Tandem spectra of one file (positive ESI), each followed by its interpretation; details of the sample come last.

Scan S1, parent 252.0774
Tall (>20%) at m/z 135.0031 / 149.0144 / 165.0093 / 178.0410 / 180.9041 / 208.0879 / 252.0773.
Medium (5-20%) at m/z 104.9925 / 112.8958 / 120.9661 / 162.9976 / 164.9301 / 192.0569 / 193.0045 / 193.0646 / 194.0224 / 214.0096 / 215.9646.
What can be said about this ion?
[M+Na]+ of C9H15N3O2S, probably Ergothioneine, C[N+](C)(C)C(Cc1cnc([S-])[nH]1)C(=O)O. Likely class: Carboxylic acids and derivatives. This ion alone may not settle the call. Estimated probability 0.72. tR 22 s.
Assigned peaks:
m/z 135.0031 C3H2N3NaO2+•
m/z 149.0144 C5H6N2NaS+
m/z 165.0093 C5H6N2NaOS+
m/z 178.0410 C6H9N3NaS+
m/z 192.0569 C7H11N3NaS+
m/z 193.0045 C6H6N2NaO2S+
m/z 208.0879 C8H15N3NaS+
m/z 252.0773 C9H15N3NaO2S+ precursor

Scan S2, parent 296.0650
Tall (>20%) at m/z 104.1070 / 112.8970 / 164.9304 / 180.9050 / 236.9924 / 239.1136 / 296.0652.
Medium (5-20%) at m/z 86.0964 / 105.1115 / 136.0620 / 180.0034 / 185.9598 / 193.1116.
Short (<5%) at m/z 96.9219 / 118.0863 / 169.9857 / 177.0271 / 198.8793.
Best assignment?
Neutral losses: C3H9N to 236.9924. Fragments with one fitting formula: 104.1070 C5H14NO+, 86.0964 C5H12N+. Often a marker: 104.1070 (choline); isomers are possible. tR 22 s.

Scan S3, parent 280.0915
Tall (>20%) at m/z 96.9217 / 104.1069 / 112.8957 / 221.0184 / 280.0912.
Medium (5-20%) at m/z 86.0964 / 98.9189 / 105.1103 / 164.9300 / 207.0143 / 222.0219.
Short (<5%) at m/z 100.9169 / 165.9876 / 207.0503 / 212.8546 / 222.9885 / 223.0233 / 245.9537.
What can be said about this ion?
Neutral losses: C3H9N to 221.0184. Fragments with one fitting formula: 86.0964 C5H12N+. Often a marker: 86.0964 (leucine or isoleucine immonium); isomers are possible. tR 19 s.

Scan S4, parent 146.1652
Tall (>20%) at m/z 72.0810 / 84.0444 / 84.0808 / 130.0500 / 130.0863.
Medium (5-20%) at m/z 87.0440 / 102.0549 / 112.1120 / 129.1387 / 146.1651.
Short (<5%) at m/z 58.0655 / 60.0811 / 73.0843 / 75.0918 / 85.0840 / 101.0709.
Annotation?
Composition C7H20N3+; not identified further. Some main peaks are unassigned, so the spectrum may be mixed. tR 21 s.

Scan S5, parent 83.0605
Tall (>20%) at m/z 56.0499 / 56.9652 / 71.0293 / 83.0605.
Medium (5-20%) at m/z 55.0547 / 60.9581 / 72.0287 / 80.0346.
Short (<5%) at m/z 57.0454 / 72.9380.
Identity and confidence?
Composition C4H7N2+; not identified further. A better scan would help confirm this. tR 14 s.

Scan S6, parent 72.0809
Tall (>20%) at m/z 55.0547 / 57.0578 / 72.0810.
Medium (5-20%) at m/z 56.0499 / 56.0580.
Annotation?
Composition C4H10N+; not identified further. May be an in-source fragment. Estimated probability 1.00. tR 20 s.
Assigned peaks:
m/z 55.0547 C4H7+
m/z 56.0499 C3H6N+
m/z 72.0810 C4H10N+ precursor

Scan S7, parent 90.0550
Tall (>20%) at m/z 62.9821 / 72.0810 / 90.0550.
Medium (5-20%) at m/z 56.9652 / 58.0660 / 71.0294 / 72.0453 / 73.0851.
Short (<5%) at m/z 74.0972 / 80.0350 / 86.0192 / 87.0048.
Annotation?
Likely formula C3H7NO2 ([M+H]+, ion C3H8NO2+). tR 20 s.

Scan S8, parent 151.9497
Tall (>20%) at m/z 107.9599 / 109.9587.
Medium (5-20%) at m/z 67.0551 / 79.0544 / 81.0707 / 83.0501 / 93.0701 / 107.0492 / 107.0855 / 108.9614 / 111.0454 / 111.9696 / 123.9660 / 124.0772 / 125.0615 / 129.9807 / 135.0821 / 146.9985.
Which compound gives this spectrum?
Likely inorganic or metal-containing ion. Estimated probability 0.80. tR 15 s.

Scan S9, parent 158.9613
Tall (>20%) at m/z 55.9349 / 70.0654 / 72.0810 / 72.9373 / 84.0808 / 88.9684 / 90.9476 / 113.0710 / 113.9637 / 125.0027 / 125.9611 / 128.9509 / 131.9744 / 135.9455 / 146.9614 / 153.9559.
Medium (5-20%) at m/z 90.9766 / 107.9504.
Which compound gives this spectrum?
Likely inorganic or metal-containing ion. Estimated probability 0.80. tR 17 s.

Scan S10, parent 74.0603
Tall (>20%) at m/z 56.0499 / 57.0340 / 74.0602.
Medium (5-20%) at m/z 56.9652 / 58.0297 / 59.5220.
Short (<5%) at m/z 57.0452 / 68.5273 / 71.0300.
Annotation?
Likely formula C3H7NO ([M+H]+, ion C3H8NO+). Estimated probability 0.99. tR 16 s.
Ranked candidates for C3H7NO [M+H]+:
39% Aminoacetone, CC(=O)CN
4% Propanamide, CCC(N)=O
3% 3-Aminopropanal, NCCC=O
54% other
Assigned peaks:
m/z 56.0499 C3H6N+
m/z 57.0340 C3H5O+
m/z 58.0297 C2H4NO+
m/z 74.0602 C3H8NO+ precursor

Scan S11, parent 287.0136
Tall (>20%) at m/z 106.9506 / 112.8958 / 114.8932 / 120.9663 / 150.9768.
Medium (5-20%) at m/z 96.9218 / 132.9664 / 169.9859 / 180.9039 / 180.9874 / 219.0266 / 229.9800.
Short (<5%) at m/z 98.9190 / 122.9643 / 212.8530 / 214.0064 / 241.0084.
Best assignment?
Likely inorganic or metal-containing ion. Estimated probability 0.80. tR 21 s.

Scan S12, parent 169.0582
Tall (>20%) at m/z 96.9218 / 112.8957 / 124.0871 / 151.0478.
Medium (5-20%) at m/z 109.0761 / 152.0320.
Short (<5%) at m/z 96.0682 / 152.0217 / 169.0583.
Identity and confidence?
Best ion formula, uncertain: C5H10N2NaO3+. A better scan would help confirm this. Some main peaks are unassigned, so the spectrum may be mixed. tR 21 s.

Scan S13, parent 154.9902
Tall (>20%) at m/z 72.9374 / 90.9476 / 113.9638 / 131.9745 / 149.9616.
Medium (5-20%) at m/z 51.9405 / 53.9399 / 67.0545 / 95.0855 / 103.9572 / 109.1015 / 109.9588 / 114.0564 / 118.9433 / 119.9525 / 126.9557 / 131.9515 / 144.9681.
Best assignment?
Likely inorganic or metal-containing ion. Estimated probability 0.80. tR 12 s.

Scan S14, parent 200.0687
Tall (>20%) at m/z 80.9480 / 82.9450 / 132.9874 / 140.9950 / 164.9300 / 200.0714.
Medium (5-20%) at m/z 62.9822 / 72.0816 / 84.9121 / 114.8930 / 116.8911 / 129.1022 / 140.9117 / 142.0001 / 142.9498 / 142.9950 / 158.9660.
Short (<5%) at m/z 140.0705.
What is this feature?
Neutral losses: C3H9N to 140.9950. Fragments with one fitting formula: 72.0816 C4H10N+. tR 20 s.

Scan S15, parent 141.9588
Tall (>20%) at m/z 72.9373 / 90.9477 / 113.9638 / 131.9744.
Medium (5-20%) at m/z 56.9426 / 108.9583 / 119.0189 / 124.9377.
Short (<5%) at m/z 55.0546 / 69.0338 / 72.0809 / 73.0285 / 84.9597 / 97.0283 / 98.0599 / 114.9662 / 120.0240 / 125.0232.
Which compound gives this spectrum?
Reads as iron adduct ion (FeC3H4NO2+). Estimated probability 0.97. tR 17 s.

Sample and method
Source: Mus musculus
Acquired on: Q-Exactive
Study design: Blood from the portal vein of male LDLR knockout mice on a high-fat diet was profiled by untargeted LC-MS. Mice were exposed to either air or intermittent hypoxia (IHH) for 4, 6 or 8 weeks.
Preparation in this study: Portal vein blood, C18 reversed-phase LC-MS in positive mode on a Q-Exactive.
Latitude and longitude as deposited: 32.84 N, 117.26 W
Genotype: LDLR knockout
Method: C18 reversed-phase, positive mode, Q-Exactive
Treatment: intermittent hypoxia (IHH)
Time: 4 weeks
Material: portal vein blood
Medium: high-fat diet
Data set: Mouse Blood Metabolites
